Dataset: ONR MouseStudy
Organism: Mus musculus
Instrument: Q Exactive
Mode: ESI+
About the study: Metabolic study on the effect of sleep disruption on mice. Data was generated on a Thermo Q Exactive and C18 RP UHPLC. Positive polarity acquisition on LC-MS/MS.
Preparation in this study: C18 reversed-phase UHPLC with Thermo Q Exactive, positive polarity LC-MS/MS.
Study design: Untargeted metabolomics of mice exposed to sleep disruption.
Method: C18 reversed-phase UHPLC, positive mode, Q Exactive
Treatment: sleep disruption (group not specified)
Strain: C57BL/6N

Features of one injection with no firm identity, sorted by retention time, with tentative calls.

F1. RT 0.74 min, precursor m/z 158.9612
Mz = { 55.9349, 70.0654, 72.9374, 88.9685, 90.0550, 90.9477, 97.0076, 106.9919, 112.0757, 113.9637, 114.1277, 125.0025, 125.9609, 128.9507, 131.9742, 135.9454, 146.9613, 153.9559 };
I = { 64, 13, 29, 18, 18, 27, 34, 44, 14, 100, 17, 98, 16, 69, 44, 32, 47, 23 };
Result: Likely inorganic or metal-containing ion.

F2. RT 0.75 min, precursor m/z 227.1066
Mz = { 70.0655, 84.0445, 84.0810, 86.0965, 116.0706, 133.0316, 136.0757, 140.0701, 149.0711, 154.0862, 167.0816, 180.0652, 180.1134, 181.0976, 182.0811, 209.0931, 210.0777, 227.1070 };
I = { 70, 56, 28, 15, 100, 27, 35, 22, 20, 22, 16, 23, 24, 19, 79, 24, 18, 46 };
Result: Small ions: 86.0965 C5H12N+, 84.0810 C5H10N+, 70.0655 C4H8N+.

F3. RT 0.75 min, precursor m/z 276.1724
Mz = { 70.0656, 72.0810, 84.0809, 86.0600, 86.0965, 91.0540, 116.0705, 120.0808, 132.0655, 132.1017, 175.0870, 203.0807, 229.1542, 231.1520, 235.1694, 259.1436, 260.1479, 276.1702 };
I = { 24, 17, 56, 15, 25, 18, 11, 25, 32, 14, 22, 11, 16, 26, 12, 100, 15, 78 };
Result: Ion formula probably C15H22N3O2+.
Annotated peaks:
276.1702 = precursor
259.1436 = C15H19N2O2+ loss of NH3
203.0807 = C11H11N2O2+ loss of C4H11N
175.0870 = C10H11N2O+
132.1017 = C6H14NO2+
120.0808 = C8H10N+
116.0705 = C5H10NO2+
91.0540 = C7H7+
86.0965 = C5H12N+
86.0600 = C4H8NO+
84.0809 = C5H10N+
72.0810 = C4H10N+
70.0656 = C4H8N+

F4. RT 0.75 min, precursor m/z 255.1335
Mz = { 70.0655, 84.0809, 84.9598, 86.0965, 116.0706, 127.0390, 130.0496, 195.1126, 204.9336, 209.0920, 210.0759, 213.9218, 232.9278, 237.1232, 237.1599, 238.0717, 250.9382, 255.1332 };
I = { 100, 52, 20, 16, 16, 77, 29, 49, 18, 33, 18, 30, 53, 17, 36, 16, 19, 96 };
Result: Ion formula probably C12H19N2O4+. This scan alone may not settle the call.
Annotated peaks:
255.1332 = precursor
237.1232 = C12H17N2O3+ loss of H2O
210.0759 = C10H12NO4+ loss of C2H7N
209.0920 = C10H13N2O3+ loss of C2H6O
195.1126 = C10H15N2O2+ loss of C2H4O2
130.0496 = C5H8NO3+
127.0390 = C6H7O3+
116.0706 = C5H10NO2+
86.0965 = C5H12N+
84.0809 = C5H10N+
70.0655 = C4H8N+

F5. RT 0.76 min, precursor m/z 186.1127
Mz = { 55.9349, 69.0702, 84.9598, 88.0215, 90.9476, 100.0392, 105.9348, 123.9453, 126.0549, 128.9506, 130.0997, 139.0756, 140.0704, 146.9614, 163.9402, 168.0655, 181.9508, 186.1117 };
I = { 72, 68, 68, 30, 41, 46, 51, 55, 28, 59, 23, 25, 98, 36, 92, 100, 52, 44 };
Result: Ion formula probably C9H16NO3+. Much of the strong signal is not assigned to this ion.

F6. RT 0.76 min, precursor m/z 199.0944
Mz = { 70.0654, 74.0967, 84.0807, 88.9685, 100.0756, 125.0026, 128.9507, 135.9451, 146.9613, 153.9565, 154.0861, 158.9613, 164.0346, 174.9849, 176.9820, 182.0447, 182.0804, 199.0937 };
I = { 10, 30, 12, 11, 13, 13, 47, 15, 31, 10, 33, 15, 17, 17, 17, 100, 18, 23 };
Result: Small ions: 70.0654 C4H8N+.

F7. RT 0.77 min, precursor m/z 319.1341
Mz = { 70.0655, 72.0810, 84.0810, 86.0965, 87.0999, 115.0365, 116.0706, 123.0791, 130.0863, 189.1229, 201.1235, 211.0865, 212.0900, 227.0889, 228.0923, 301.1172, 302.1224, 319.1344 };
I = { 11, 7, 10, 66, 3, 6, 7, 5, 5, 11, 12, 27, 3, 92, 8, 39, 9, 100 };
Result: Small ions: 116.0706 C5H10NO2+, 86.0965 C5H12N+, 84.0810 C5H10N+, 72.0810 C4H10N+, 70.0655 C4H8N+.

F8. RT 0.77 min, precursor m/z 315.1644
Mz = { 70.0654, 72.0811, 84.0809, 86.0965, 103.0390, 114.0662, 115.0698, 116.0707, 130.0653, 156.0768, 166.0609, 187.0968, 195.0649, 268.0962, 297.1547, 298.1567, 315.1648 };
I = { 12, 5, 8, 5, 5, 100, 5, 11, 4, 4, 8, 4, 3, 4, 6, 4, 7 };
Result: Small ions: 116.0707 C5H10NO2+, 86.0965 C5H12N+, 84.0809 C5H10N+, 70.0654 C4H8N+. Candidate ion formulas, none certain: C13H23N4O5+ 0.39.

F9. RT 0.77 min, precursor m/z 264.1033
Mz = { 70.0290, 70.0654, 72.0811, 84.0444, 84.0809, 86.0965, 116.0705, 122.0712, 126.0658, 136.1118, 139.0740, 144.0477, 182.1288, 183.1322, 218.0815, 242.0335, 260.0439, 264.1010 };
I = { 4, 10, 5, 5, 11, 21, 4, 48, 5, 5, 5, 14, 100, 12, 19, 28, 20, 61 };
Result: Small ions: 136.1118 C9H14N+, 86.0965 C5H12N+, 84.0809 C5H10N+, 84.0444 C4H6NO+, 70.0654 C4H8N+.

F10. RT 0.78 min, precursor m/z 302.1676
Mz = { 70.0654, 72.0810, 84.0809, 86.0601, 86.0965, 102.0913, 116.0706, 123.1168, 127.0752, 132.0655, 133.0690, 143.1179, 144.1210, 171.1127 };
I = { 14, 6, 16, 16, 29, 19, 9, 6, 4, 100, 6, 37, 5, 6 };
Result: Small ions: 132.0655 C5H10NO3+, 123.1168 C9H15+, 116.0706 C5H10NO2+, 86.0965 C5H12N+, 86.0601 C4H8NO+, 84.0809 C5H10N+, 72.0810 C4H10N+, 70.0654 C4H8N+.

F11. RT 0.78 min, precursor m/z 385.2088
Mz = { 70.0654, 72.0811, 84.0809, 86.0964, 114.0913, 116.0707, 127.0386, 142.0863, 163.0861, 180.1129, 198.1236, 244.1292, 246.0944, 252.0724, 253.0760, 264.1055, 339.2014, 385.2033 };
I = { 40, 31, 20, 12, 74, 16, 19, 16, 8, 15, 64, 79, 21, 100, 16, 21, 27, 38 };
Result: Small ions: 116.0707 C5H10NO2+, 86.0964 C5H12N+, 84.0809 C5H10N+, 72.0811 C4H10N+, 70.0654 C4H8N+.

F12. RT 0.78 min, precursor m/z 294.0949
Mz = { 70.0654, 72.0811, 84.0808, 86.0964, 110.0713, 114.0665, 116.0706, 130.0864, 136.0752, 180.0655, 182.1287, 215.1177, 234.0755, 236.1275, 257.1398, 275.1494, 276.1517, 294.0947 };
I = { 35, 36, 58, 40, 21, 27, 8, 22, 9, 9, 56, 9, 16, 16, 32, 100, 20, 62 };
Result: Ion formula probably C12H17NNaO6+. Another ion of the same compound would help confirm this.

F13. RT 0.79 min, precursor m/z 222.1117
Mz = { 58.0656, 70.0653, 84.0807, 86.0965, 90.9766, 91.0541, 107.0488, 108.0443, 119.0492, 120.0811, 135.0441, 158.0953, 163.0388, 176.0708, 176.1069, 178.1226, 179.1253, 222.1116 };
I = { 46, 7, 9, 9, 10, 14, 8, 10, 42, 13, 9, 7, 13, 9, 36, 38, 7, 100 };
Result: Ion C12H16NO3+, likely [M+H]+ of C12H15NO3; structure open.
Annotated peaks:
222.1116 = precursor
178.1226 = C11H16NO+ loss of CO2
176.1069 = C11H14NO+ loss of CH2O2
176.0708 = C10H10NO2+ loss of C2H6O
163.0388 = C9H7O3+ loss of C3H9N
135.0441 = C8H7O2+ loss of C4H9NO
120.0811 = C8H10N+
119.0492 = C8H7O+
108.0443 = C6H6NO+
107.0488 = C7H7O+
91.0541 = C7H7+
86.0965 = C5H12N+
84.0807 = C5H10N+
70.0653 = C4H8N+
58.0656 = C3H8N+

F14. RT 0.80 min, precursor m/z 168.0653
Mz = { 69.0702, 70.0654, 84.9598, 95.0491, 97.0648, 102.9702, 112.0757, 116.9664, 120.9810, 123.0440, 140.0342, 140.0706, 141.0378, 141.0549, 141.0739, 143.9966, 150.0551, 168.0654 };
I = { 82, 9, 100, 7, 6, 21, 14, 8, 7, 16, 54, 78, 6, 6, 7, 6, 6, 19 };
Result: Ion formula probably C8H10NO3+.
Annotated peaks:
168.0654 = precursor
150.0551 = C8H8NO2+ loss of H2O
141.0549 = C7H9O3+ loss of HCN
140.0706 = C7H10NO2+ loss of CO
140.0342 = C6H6NO3+ loss of C2H4
123.0440 = C7H7O2+ loss of CH3NO
112.0757 = C6H10NO+ loss of C2O2
97.0648 = C6H9O+ loss of C2HNO2
95.0491 = C6H7O+ loss of C2H3NO2
70.0654 = C4H8N+ loss of C4H2O3
69.0702 = C5H9+ loss of C3HNO3

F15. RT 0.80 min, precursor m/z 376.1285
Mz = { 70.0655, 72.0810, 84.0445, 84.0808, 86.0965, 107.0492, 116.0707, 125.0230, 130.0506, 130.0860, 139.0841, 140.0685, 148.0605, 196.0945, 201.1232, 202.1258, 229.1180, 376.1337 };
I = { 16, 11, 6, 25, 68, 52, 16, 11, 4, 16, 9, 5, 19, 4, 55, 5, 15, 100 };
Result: Small ions: 130.0506 C5H8NO3+, 116.0707 C5H10NO2+, 86.0965 C5H12N+, 84.0808 C5H10N+, 84.0445 C4H6NO+, 72.0810 C4H10N+, 70.0655 C4H8N+.
